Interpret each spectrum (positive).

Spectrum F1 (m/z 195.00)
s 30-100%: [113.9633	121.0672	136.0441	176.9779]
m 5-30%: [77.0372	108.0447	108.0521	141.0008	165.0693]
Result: Reads as inorganic or metal-containing ion. A better scan would help confirm this. Confidence 0.78. Retention 191 s.

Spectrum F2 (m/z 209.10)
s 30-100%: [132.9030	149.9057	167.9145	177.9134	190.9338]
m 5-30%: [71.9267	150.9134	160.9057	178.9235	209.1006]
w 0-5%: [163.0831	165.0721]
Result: Reads as inorganic or metal-containing ion. Confidence 0.80. The spectrum may be mixed. Retention 191 s.

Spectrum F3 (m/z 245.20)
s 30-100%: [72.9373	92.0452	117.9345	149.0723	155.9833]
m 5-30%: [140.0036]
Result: Reads as inorganic or metal-containing ion. A better scan would help confirm this. Confidence 0.78. Retention 191 s.

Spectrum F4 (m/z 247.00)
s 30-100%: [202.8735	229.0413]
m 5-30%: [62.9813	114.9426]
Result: Reads as inorganic or metal-containing ion. A better scan would help confirm this. Confidence 0.78. Retention 191 s.

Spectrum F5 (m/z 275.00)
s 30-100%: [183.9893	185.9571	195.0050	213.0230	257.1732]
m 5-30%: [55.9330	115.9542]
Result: Reads as inorganic or metal-containing ion. A better scan would help confirm this. Confidence 0.78. Retention 192 s.

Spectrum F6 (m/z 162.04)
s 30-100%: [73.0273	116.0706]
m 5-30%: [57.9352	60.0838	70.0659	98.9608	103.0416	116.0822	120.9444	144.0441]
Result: Formula: undetermined. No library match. The spectrum may be mixed. Retention 192 s.

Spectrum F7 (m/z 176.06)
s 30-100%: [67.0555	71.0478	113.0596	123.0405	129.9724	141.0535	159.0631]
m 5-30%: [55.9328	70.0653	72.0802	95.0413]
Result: Reads as inorganic or metal-containing ion. A better scan would help confirm this. Confidence 0.78. Retention 192 s.

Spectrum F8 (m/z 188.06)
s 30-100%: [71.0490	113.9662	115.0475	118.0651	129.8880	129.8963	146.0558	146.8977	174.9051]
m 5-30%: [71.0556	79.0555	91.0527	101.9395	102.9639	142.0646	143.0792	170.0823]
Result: Reads as inorganic or metal-containing ion. A better scan would help confirm this. Confidence 0.78. Retention 192 s.

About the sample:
Organism or sample type: Mus musculus
MS platform: ABI Sciex 5600 TripleTOF
Genotype: wild type
Treatment: none (chow diet)
Material: serum
This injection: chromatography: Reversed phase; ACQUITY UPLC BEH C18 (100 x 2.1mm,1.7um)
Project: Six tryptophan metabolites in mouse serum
